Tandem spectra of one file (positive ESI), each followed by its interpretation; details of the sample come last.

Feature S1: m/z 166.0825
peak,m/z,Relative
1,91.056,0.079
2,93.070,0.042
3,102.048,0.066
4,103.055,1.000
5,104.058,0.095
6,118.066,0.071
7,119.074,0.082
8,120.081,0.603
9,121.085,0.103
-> Formula: undetermined. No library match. Eluted at 306 s.

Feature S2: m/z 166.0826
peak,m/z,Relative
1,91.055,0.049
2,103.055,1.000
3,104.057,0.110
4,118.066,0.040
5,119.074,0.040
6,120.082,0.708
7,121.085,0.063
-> Formula: undetermined. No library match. Eluted at 309 s.

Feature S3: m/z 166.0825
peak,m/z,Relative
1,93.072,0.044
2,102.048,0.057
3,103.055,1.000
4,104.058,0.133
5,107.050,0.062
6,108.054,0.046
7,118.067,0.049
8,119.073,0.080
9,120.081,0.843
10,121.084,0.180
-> Formula: undetermined. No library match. Eluted at 315 s.

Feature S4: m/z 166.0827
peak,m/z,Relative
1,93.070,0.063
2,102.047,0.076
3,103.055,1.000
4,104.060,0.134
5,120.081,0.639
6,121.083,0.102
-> Formula: undetermined. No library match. Eluted at 321 s.

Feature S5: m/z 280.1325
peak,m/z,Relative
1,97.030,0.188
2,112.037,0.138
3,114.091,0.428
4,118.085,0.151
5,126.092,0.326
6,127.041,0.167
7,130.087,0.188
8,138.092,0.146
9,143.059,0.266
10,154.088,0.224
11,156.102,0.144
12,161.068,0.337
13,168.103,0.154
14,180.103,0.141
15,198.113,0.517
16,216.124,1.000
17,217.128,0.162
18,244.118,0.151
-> Low-mass fragments fit 154.088 C8H12NO2+, 118.085 C5H12NO2+, 97.030 C5H5O2+. Candidate ion formulas, none certain: C11H23NO5P+, score 0.38. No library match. Eluted at 327 s.

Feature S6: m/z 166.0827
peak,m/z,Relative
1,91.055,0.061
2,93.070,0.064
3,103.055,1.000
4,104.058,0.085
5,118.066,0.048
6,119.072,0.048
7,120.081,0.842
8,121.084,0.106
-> Low-mass fragments fit 93.070 C7H9+. Formula: undetermined. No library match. Eluted at 328 s.

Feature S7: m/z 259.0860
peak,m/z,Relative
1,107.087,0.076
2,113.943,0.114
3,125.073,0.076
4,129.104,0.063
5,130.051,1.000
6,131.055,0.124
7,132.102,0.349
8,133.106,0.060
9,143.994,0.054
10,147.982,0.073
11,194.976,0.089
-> Low-mass fragments fit 129.104 C6H13N2O+, 107.087 C8H11+. Formula: undetermined. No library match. Eluted at 377 s.

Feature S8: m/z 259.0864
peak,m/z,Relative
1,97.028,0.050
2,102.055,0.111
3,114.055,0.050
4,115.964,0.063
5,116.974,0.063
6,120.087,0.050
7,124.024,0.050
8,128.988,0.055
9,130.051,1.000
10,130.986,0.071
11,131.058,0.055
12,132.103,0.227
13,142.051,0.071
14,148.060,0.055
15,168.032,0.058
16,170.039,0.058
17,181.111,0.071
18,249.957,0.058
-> Low-mass fragments fit 114.055 C5H8NO2+, 102.055 C4H8NO2+. Formula: undetermined. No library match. Eluted at 384 s.

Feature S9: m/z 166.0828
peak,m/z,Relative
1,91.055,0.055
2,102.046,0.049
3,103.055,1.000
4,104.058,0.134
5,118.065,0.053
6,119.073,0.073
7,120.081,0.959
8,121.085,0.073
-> Low-mass fragments fit 91.055 C7H7+. Formula: undetermined. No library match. Eluted at 448 s.

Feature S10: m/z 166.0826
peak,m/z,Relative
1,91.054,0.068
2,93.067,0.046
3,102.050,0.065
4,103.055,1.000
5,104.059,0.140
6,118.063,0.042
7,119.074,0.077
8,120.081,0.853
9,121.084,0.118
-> Formula: undetermined. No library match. Eluted at 512 s.

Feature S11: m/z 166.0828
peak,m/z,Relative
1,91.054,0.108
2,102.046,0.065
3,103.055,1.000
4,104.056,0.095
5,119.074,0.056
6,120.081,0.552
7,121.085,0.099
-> Low-mass fragments fit 91.054 C7H7+. Formula: undetermined. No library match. Eluted at 521 s.

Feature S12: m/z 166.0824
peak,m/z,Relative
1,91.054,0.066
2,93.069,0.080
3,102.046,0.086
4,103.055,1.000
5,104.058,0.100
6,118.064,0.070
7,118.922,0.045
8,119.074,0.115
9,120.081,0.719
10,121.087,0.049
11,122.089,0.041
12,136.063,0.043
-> Formula: undetermined. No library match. Eluted at 525 s.

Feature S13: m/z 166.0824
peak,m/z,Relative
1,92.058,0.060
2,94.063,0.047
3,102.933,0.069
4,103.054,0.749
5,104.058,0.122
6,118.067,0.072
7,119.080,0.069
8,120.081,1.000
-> Low-mass fragments fit 119.080 C4H11N2O2+. Formula: undetermined. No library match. Eluted at 532 s.

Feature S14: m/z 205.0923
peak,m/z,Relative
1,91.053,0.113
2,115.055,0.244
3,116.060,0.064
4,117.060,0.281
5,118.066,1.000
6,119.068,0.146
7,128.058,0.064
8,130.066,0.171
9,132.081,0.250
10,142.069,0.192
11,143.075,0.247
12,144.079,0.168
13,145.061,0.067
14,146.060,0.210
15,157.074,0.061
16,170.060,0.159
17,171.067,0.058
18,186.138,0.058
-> Low-mass fragments fit 132.081 C9H10N+, 130.066 C9H8N+. Commonly read as 130.066 (indole methylene), though other structures fit. Formula: undetermined. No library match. Eluted at 821 s.

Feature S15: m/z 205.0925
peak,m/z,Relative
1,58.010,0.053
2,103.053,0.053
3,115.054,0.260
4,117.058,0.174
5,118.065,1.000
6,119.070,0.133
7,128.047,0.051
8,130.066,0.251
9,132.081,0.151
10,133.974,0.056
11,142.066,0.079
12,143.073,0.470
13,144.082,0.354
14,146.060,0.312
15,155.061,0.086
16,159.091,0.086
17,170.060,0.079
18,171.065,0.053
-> Low-mass fragments fit 144.082 C10H10N+, 132.081 C9H10N+, 130.066 C9H8N+. Commonly read as 130.066 (indole methylene), though other structures fit. Formula: undetermined. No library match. Eluted at 828 s.

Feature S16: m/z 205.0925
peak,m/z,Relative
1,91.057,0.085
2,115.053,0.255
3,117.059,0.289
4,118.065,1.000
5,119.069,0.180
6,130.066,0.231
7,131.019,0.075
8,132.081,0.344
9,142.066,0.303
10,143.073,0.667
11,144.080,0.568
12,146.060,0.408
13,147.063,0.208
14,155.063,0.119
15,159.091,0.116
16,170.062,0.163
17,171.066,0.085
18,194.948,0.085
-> Low-mass fragments fit 132.081 C9H10N+, 130.066 C9H8N+. Commonly read as 130.066 (indole methylene), though other structures fit. Formula: undetermined. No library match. Eluted at 830 s.

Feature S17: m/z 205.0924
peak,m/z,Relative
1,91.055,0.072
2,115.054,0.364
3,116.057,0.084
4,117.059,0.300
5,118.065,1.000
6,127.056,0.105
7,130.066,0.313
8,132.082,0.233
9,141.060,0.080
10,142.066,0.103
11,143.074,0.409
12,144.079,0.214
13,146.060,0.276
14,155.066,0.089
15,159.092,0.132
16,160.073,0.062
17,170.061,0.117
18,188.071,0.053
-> Low-mass fragments fit 132.082 C9H10N+. Formula: undetermined. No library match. Eluted at 832 s.

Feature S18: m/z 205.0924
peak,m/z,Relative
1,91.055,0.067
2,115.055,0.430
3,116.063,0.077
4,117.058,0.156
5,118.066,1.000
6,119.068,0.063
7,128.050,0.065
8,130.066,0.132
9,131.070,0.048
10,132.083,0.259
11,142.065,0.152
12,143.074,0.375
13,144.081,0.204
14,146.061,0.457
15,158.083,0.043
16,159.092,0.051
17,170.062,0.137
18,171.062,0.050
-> Low-mass fragments fit 130.066 C9H8N+. Formula: undetermined. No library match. Eluted at 836 s.

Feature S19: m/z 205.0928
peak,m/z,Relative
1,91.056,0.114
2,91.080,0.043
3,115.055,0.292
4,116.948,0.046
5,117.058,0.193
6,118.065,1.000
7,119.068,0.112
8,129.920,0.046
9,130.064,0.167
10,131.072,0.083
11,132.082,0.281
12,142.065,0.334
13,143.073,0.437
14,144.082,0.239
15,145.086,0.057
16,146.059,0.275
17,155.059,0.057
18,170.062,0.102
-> Low-mass fragments fit 144.082 C10H10N+, 132.082 C9H10N+. Formula: undetermined. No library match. Eluted at 838 s.

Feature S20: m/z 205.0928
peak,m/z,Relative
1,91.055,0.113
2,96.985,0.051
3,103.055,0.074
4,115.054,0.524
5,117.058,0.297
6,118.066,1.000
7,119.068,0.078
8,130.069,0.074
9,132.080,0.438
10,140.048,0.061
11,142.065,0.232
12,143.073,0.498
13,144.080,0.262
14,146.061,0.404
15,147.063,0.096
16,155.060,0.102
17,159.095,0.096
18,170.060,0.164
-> Formula: undetermined. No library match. Eluted at 841 s.

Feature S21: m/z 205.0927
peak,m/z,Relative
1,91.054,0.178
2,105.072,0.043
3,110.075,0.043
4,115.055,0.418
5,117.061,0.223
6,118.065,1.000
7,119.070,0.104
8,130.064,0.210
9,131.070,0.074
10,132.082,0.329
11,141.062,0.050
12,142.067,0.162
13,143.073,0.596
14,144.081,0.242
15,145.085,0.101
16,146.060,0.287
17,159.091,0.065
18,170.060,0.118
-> Low-mass fragments fit 144.081 C10H10N+. Formula: undetermined. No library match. Eluted at 842 s.

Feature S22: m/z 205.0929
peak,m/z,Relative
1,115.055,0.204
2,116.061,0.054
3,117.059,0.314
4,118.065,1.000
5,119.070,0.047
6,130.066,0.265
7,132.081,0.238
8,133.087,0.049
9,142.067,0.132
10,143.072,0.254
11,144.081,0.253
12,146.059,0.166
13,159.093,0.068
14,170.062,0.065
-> Low-mass fragments fit 144.081 C10H10N+, 130.066 C9H8N+. Commonly read as 130.066 (indole methylene), though other structures fit. Formula: undetermined. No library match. Eluted at 845 s.

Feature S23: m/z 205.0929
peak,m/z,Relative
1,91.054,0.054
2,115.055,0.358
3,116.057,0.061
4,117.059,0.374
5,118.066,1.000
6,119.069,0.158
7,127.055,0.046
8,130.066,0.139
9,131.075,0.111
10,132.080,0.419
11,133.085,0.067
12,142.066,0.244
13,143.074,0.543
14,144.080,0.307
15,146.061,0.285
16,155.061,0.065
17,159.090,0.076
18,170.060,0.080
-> Low-mass fragments fit 130.066 C9H8N+. Formula: undetermined. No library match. Eluted at 847 s.

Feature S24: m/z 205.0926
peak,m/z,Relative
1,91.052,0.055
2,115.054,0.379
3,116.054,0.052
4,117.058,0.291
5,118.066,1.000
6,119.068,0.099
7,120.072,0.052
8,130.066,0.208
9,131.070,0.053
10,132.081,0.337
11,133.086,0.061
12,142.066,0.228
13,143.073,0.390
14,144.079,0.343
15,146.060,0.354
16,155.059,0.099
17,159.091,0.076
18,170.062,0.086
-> Low-mass fragments fit 130.066 C9H8N+. Commonly read as 130.066 (indole methylene), though other structures fit. Formula: undetermined. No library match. Eluted at 851 s.

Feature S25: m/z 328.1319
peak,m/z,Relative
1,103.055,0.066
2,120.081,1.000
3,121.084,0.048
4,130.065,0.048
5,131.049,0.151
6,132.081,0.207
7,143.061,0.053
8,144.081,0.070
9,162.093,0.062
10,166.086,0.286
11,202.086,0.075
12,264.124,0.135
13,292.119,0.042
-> Candidate ion formulas, none certain: C17H18N3O4+, score 0.66. Top candidate: [M+H]+ of C17H17N3O4. Assuming C17H18N3O4+: assigned ions: 202.086 C12H12NO2+, 166.086 C9H12NO2+, 162.093 C10H12NO+, 144.081 C10H10N+, 143.061 C9H7N2+, 132.081 C9H10N+, 131.049 C9H7O+, 130.065 C9H8N+, 120.081 C8H10N+, 103.055 C8H7+. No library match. Eluted at 851 s.

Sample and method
Source: Pseudomonas aeruginosa
MS platform: maXis
Preparation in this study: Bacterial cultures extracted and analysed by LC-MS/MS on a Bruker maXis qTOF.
Treatment: phenazine-1-carboxamide
Strain: PAO1
Genotype: wild type
Title: Paeruginosa PAO1 - PhzF2 metabolomics
